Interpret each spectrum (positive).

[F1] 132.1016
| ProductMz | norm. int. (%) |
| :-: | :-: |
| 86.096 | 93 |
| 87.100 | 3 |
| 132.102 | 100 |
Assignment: Likely formula C6H13NO2 ([M+H]+, ion C6H14NO2+). Class: Carboxylic acids and derivatives. This scan alone may not settle the call. Estimated probability 0.91. Retention time: 20 s.
Fragment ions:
86.096: C5H12N+ (CH2O2 lost)
132.102: C6H14NO2+ precursor
Candidates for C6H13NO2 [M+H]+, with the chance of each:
Leucine, CC(C)CC(N)C(=O)O 0.16
Isoleucine, CCC(C)C(N)C(=O)O 0.04
not listed 0.80

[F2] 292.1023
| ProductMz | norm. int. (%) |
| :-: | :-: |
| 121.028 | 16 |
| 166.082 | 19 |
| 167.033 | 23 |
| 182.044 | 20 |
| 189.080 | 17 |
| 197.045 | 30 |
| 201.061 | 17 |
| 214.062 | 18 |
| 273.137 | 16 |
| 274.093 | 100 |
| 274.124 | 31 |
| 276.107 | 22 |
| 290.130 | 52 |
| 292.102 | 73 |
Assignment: Likely formula C11H17NO8 ([M+H]+, ion C11H18NO8+). Retention time: 21 s.

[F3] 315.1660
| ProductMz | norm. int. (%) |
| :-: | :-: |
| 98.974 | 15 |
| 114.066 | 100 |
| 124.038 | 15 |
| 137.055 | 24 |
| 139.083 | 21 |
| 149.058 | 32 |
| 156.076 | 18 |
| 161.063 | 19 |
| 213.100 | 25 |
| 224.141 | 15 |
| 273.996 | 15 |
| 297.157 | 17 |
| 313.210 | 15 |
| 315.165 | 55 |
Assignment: Small ions: 156.076 C6H10N3O2+. Retention time: 104 s.

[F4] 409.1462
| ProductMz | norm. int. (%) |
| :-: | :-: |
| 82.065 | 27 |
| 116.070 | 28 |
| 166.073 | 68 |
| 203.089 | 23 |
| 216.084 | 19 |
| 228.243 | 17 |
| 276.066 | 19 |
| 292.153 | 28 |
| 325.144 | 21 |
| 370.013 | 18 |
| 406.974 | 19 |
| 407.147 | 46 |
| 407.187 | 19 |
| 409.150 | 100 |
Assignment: Small ions: 116.070 C5H10NO2+, 82.065 C5H8N+. Retention time: 107 s.

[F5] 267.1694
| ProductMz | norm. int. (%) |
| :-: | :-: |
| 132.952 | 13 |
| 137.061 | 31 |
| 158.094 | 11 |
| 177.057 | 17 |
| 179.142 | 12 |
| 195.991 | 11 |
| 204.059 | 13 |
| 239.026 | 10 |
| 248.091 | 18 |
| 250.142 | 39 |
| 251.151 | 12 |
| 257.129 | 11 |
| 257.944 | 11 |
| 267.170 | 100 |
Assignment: Ion formula C14H23N2O3+; adduct and structure open. This scan alone may not settle the call. Retention time: 110 s.

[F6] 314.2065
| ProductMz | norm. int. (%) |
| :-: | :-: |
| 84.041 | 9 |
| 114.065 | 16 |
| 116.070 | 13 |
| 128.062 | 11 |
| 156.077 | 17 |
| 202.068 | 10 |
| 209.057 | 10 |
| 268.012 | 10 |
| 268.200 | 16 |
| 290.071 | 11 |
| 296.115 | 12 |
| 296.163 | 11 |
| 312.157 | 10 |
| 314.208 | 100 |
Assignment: Ion formula probably C15H28N3O4+. This ion alone may not settle the call. Retention time: 114 s.

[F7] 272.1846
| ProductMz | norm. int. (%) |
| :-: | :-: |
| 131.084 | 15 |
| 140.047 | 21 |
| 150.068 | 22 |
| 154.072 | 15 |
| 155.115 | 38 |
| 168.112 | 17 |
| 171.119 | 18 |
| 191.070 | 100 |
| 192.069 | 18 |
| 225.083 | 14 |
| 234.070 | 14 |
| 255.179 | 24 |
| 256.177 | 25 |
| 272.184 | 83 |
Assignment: Unassigned. Retention time: 135 s.

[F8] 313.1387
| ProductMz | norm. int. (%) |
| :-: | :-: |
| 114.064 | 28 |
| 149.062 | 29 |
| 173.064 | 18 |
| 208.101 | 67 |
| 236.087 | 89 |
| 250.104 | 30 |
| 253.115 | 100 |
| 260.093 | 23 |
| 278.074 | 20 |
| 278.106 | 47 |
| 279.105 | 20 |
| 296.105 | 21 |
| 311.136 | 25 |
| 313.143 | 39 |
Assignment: Ion formula probably C14H21N2O6+. This scan alone may not settle the call. Much of the strong signal is not assigned to this ion. Retention time: 137 s.

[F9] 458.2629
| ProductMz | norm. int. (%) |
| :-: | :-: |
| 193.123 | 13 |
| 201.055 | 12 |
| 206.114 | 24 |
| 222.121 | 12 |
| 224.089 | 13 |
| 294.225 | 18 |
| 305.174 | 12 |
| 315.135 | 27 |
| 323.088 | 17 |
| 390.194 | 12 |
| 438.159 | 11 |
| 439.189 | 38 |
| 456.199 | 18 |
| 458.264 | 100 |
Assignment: Unassigned. Retention time: 145 s.

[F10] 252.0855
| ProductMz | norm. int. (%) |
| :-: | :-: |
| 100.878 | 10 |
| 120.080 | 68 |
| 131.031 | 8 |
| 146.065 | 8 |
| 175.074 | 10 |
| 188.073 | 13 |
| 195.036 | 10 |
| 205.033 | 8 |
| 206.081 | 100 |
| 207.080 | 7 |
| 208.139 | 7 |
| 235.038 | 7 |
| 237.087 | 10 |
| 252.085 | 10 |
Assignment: Likely formula C12H13NO5 ([M+H]+, ion C12H14NO5+). This scan alone may not settle the call. Estimated probability 0.74. Retention time: 153 s.
Fragment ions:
120.080: C8H10N+
175.074: C11H11O2+ (CH3NO3 lost)
206.081: C11H12NO3+ (CH2O2 lost)
252.085: C12H14NO5+ precursor
Candidates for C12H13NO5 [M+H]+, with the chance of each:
n-carboxyacetyl-d-phenylalanine, O=C(O)CC(=O)NC(Cc1ccccc1)C(=O)O 0.13
not listed 0.87

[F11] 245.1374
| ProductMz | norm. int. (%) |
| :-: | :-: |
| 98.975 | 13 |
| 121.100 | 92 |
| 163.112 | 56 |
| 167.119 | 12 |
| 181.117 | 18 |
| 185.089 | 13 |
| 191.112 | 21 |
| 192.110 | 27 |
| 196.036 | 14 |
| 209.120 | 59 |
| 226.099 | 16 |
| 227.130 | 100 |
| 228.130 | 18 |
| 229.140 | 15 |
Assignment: Ion formula probably C12H21O5+. This ion alone may not settle the call. Retention time: 155 s.

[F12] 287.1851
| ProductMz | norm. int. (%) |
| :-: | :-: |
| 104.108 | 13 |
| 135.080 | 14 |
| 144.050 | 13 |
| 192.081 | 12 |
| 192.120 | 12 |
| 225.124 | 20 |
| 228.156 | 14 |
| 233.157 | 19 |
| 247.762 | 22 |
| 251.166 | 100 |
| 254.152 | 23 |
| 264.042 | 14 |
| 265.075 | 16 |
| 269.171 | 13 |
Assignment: Unassigned. Retention time: 160 s.

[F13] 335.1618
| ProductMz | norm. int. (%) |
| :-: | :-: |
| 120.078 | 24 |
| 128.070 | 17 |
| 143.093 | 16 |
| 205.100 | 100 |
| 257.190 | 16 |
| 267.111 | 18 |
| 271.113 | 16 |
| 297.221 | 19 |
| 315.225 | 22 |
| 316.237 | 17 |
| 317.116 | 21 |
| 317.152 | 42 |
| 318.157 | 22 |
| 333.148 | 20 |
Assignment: Small ions: 143.093 C5H11N4O+, 128.070 C6H10NO2+. Retention time: 172 s.

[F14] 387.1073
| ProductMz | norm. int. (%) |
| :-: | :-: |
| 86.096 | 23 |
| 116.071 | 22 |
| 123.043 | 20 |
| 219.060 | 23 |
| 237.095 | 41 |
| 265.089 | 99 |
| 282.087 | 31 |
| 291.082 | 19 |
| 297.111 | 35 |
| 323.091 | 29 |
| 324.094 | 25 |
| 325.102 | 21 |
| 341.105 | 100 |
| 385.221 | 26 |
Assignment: Losses from the precursor: CH2O2 + H2O to 323.091. Small ions: 86.096 C5H12N+. Possible markers: 86.096 (leucine or isoleucine immonium). Retention time: 177 s.

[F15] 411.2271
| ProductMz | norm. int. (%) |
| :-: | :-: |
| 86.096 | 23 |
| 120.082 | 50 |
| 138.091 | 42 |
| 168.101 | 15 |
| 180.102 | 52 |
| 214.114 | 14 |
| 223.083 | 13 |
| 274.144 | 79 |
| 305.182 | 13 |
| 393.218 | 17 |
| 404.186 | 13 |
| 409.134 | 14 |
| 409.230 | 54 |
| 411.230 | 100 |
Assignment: Small ions: 138.091 C8H12NO+, 86.096 C5H12N+. Possible markers: 86.096 (leucine or isoleucine immonium). Retention time: 181 s.

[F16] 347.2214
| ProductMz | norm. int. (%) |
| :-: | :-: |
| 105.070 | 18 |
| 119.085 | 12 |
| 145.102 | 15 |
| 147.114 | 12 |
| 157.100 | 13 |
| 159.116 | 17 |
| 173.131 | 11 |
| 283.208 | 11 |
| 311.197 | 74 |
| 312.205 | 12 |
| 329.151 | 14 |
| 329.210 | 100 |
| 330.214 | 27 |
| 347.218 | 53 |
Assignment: Losses from the precursor: H2O to 329.210. Small ions: 159.116 C12H15+, 119.085 C9H11+, 105.070 C8H9+. Retention time: 210 s.

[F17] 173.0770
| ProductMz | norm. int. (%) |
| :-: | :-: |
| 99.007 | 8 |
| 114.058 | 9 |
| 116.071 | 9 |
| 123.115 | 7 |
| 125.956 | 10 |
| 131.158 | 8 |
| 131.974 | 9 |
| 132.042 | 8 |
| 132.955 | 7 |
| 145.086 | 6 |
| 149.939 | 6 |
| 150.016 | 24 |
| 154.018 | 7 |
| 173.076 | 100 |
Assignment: Small ions: 99.007 C4H3O3+. Retention time: 214 s.

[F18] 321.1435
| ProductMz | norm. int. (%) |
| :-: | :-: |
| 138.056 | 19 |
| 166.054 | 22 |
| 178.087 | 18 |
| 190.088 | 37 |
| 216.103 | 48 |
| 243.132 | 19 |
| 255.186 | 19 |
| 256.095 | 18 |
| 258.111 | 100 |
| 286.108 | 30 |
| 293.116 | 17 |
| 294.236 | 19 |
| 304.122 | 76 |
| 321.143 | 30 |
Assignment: Ion formula probably C16H21N2O5+. Retention time: 217 s.

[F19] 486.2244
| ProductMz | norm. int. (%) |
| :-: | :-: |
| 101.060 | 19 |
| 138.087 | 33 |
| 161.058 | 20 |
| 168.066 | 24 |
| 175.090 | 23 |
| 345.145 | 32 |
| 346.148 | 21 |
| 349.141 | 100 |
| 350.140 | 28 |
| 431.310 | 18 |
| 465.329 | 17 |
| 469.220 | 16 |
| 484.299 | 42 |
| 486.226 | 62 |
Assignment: Unassigned. Retention time: 222 s.

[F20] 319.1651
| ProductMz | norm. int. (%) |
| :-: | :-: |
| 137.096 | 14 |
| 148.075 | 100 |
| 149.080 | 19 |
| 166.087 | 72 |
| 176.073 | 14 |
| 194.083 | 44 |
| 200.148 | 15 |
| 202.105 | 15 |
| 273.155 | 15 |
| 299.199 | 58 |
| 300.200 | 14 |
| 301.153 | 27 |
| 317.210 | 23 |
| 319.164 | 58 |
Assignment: Ion formula probably C17H23N2O4+. Retention time: 223 s.

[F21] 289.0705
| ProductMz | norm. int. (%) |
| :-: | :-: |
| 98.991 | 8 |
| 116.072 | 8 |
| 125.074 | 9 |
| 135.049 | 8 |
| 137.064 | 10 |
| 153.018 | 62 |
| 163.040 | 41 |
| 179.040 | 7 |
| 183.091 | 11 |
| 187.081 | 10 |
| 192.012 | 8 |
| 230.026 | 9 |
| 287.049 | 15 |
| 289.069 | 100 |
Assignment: [M+H]+ of C15H12O6; a weak lead is Eriodictyol, O=C1CC(c2ccc(O)c(O)c2)Oc2cc(O)cc(O)c21 or something close to it. Retention time: 224 s.

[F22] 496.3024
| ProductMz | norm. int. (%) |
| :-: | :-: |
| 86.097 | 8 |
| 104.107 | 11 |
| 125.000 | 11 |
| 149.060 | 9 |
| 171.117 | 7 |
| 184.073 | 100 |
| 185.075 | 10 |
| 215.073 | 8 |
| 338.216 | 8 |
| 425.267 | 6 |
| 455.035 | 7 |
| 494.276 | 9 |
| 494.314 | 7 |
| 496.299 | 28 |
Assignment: A weak lead: PC 15:0, C23H46NO8P, [M+H]+. Estimated probability 0.75. Retention time: 238 s.
Fragment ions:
86.097: C5H12N+
104.107: C5H14NO+
171.117: C13H15+
184.073: C5H15NO4P+
496.299: C23H47NO8P+ precursor

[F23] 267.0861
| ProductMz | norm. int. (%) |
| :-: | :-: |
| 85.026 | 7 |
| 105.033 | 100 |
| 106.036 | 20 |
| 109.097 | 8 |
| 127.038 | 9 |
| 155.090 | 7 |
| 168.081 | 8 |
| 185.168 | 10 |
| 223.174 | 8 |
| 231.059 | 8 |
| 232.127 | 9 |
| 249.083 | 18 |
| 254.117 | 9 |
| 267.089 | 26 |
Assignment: Ion formula probably C13H15O6+. Estimated probability 0.59. Retention time: 274 s.
Fragment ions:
105.033: C7H5O+
127.038: C6H7O3+

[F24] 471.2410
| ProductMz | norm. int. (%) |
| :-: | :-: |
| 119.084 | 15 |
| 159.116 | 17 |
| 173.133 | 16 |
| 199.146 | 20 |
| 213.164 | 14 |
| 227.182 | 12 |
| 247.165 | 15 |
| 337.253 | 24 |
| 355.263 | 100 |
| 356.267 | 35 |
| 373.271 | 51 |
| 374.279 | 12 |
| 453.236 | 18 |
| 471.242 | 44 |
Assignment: Ion formula probably C24H39O7S+. Retention time: 277 s.

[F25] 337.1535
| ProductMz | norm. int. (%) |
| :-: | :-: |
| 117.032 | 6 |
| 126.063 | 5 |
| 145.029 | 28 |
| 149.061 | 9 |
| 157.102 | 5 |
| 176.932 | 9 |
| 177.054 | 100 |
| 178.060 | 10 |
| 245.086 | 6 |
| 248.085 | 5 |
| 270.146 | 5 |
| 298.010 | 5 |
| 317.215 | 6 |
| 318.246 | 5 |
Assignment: [M+H]+ of C20H20N2O3, probably COc1cc(C=CC(=O)NCCc2c[nH]c3ccccc23)ccc1O. Estimated probability 0.71. Retention time: 290 s.
Fragment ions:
117.032: C8H5O+
177.054: C10H9O3+ feruloyl acylium
Candidates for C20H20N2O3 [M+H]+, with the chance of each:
COc1cc(C=CC(=O)NCCc2c[nH]c3ccccc23)ccc1O 0.71
not listed 0.29

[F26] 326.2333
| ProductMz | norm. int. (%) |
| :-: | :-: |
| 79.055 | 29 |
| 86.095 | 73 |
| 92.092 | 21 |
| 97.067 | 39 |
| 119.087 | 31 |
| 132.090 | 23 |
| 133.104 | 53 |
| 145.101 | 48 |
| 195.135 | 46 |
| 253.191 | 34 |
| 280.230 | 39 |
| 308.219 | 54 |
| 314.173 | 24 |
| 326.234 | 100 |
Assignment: No annotation. Retention time: 296 s.

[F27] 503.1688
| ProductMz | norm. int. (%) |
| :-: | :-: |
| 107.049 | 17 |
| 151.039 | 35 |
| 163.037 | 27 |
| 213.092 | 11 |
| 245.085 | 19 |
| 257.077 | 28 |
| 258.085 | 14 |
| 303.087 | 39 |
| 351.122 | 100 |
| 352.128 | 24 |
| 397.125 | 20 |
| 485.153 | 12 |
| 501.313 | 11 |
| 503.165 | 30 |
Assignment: Ion formula C29H27O8+; adduct and structure open. This scan alone may not settle the call. Retention time: 303 s.

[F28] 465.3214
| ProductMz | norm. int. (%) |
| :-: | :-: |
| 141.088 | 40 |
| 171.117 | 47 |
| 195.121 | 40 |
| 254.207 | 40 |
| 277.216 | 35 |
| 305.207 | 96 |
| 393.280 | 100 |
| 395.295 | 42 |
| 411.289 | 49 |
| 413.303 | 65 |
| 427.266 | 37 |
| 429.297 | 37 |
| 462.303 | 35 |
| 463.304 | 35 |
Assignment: Ion formula probably C27H45O6+. Much of the strong signal is not assigned to this ion. Retention time: 317 s.

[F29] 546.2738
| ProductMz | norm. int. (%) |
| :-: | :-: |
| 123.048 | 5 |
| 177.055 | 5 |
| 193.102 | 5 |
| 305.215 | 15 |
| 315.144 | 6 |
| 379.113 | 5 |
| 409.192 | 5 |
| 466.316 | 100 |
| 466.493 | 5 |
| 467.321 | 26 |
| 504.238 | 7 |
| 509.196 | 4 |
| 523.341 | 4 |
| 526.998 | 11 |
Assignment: Candidate ion formulas, none certain: C26H46NO7P2+ 0.15. Losses from the precursor: SO3 to 466.316. Retention time: 318 s.

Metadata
Organism: Mus musculus
Acquired on: maXis
Title: CalTech murine model autism study
Accession: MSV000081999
